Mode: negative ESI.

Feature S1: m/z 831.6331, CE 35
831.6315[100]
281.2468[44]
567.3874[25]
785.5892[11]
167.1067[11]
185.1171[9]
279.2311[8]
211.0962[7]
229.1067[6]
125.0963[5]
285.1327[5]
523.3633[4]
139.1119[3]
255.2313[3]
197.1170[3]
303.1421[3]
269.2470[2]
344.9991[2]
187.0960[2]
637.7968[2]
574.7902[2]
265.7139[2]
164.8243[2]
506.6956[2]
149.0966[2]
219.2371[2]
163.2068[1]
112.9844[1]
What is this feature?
Ion formula probably C50H87O9-. Eluted at 426 s.
Annotated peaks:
  831.6315: C50H87O9- precursor
  785.5892: C48H81O8-
  567.3874: C32H55O8-
  285.1327: C14H21O6-
  281.2468: C18H33O2-
  279.2311: C18H31O2-
  269.2470: C17H33O2-
  255.2313: C16H31O2-
  229.1067: C11H17O5-
  211.0962: C11H15O4-
  197.1170: C11H17O3-
  187.0960: C9H15O4-
  185.1171: C10H17O3-
  167.1067: C10H15O2-
  149.0966: C10H13O-
  139.1119: C9H15O-
  125.0963: C8H13O-

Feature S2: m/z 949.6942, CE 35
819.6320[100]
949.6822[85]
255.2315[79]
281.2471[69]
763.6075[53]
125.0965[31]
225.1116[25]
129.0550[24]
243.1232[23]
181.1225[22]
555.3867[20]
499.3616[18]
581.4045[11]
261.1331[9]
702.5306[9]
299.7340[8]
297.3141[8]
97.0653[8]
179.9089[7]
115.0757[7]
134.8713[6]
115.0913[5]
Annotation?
Unassigned. Eluted at 426 s.

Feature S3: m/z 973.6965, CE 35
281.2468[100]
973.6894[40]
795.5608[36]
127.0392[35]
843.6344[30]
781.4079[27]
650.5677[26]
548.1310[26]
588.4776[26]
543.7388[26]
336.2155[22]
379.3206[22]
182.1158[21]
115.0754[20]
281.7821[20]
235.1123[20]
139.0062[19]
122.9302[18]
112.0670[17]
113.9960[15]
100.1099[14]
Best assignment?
Unknown. Eluted at 426 s.

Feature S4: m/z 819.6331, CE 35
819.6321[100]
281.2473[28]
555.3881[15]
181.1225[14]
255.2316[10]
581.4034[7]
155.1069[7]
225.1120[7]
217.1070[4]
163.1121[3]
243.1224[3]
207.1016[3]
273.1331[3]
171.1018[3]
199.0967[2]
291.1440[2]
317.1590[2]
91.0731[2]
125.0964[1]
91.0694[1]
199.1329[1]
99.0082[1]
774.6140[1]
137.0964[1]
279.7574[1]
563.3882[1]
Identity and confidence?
Ion formula probably C49H87O9-. Eluted at 427 s.
Annotated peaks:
  819.6321: C49H87O9- precursor
  581.4034: C33H57O8-
  555.3881: C31H55O8-
  317.1590: C15H25O7-
  291.1440: C13H23O7-
  281.2473: C18H33O2-
  273.1331: C13H21O6-
  255.2316: C16H31O2-
  243.1224: C12H19O5-
  225.1120: C12H17O4-
  217.1070: C10H17O5-
  207.1016: C12H15O3-
  199.1329: C11H19O3-
  199.0967: C10H15O4-
  181.1225: C11H17O2-
  171.1018: C9H15O3-
  163.1121: C11H15O-
  155.1069: C9H15O2-
  125.0964: C8H13O-

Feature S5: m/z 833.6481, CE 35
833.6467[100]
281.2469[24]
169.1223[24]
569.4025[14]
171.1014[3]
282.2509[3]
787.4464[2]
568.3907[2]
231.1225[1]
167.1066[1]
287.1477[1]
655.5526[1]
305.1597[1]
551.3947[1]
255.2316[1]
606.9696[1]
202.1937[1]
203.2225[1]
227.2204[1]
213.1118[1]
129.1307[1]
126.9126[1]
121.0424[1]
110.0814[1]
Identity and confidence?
Ion formula probably C50H89O9-. Eluted at 427 s.
Annotated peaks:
  833.6467: C50H89O9- precursor
  569.4025: C32H57O8-
  305.1597: C14H25O7-
  287.1477: C14H23O6-
  281.2469: C18H33O2-
  255.2316: C16H31O2-
  231.1225: C11H19O5-
  171.1014: C9H15O3-
  169.1223: C10H17O2-
  167.1066: C10H15O2-

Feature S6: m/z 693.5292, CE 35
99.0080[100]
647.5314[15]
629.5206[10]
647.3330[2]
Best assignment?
Ion C41H73O8-, likely [M-H]- of C41H74O8; structure open. Class: Glycerolipids. This scan alone may not settle the call. Eluted at 427 s.
Annotated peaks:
  99.0080: C4H3O3-

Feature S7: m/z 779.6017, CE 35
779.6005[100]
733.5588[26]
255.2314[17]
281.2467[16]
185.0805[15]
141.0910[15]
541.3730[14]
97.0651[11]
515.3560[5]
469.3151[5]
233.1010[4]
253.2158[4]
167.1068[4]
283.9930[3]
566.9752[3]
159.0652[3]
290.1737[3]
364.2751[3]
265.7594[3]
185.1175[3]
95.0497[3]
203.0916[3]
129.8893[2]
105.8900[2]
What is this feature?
Ion formula probably C46H83O9-. Eluted at 427 s.
Annotated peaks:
  779.6005: C46H83O9- precursor
  733.5588: C44H77O8-
  541.3730: C30H53O8-
  515.3560: C28H51O8-
  469.3151: C26H45O7-
  364.2751: C26H36O-•
  281.2467: C18H33O2-
  255.2314: C16H31O2-
  253.2158: C16H29O2-
  233.1010: C10H17O6-
  203.0916: C9H15O5-
  185.1175: C10H17O3-
  185.0805: C9H13O4-
  167.1068: C10H15O2-
  159.0652: C7H11O4-
  141.0910: C8H13O2-
  97.0651: C6H9O-
  95.0497: C6H7O-

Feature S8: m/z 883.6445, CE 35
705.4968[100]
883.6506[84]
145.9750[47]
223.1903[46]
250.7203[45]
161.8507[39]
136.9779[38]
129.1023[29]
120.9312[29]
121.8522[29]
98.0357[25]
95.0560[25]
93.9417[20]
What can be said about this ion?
Unknown. Eluted at 427 s.

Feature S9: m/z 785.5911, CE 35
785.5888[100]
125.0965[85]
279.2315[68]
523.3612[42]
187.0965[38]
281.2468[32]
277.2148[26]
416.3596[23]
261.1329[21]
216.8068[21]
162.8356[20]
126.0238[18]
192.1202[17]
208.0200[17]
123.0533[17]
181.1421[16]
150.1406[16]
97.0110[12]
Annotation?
Ion formula probably C48H81O8-. Eluted at 428 s.
Annotated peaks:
  785.5888: C48H81O8- precursor
  523.3612: C30H51O7-
  281.2468: C18H33O2-
  279.2315: C18H31O2-
  261.1329: C12H21O6-
  187.0965: C9H15O4-
  125.0965: C8H13O-

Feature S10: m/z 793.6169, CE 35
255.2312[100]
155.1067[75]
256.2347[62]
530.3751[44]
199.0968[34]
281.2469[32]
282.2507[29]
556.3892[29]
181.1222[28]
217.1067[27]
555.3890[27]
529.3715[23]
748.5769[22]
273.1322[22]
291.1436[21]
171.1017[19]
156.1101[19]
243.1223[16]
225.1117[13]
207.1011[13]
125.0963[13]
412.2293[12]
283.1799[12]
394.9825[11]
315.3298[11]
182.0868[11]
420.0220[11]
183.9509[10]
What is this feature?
Ion formula probably C47H85O9-. Eluted at 428 s.
Annotated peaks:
  555.3890: C31H55O8-
  529.3715: C29H53O8-
  291.1436: C13H23O7-
  281.2469: C18H33O2-
  273.1322: C13H21O6-
  255.2312: C16H31O2-
  243.1223: C12H19O5-
  225.1117: C12H17O4-
  217.1067: C10H17O5-
  207.1011: C12H15O3-
  199.0968: C10H15O4-
  181.1222: C11H17O2-
  171.1017: C9H15O3-
  155.1067: C9H15O2-
  125.0963: C8H13O-

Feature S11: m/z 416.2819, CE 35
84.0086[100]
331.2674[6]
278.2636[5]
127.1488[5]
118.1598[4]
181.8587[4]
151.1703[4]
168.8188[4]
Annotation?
Formula candidates: C22H42NO4S- 0.17. Eluted at 428 s.

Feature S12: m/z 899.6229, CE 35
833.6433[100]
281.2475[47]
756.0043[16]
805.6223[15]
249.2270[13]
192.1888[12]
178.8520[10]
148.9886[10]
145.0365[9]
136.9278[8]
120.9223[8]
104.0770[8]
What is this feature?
Ion formula probably C51H88NaO11-. This ion alone may not settle the call. Some main peaks are unassigned, so the spectrum may be mixed. Eluted at 429 s.

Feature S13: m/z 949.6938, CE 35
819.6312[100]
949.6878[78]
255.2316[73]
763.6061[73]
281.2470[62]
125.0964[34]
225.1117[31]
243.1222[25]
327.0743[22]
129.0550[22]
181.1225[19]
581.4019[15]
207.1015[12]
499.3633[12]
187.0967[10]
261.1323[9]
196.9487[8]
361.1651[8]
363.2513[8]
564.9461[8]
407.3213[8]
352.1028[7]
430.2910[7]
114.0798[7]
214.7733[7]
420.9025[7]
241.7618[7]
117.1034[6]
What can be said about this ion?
Unknown. Eluted at 429 s.

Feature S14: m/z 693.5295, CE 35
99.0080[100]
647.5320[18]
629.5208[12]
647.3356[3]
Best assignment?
Ion C41H73O8-, likely [M-H]- of C41H74O8; structure open. Class: Glycerolipids. This scan alone may not settle the call. Eluted at 430 s.
Annotated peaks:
  99.0080: C4H3O3-

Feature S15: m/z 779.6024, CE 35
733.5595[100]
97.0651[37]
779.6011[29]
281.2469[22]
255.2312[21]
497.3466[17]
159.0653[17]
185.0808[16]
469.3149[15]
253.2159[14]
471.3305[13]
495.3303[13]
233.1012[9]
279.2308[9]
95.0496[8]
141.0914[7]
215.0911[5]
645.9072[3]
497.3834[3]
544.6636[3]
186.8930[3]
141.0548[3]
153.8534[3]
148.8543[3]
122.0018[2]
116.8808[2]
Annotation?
Ion formula probably C46H83O9-. Eluted at 431 s.
Annotated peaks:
  779.6011: C46H83O9- precursor
  733.5595: C44H77O8-
  497.3466: C28H49O7-
  495.3303: C28H47O7-
  471.3305: C26H47O7-
  469.3149: C26H45O7-
  281.2469: C18H33O2-
  279.2308: C18H31O2-
  255.2312: C16H31O2-
  253.2159: C16H29O2-
  233.1012: C10H17O6-
  215.0911: C10H15O5-
  185.0808: C9H13O4-
  159.0653: C7H11O4-
  141.0914: C8H13O2-
  97.0651: C6H9O-
  95.0496: C6H7O-

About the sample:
Species: Homo sapiens
MS platform: Obitrap ID-X Tribrid
Sample: material: tibial bone; decomposition stage: Fresh; clinical group: deceased body donor; time: 2-10 days (fresh, pre-placement); method: HILIC, negative ESI, metabolomics
Data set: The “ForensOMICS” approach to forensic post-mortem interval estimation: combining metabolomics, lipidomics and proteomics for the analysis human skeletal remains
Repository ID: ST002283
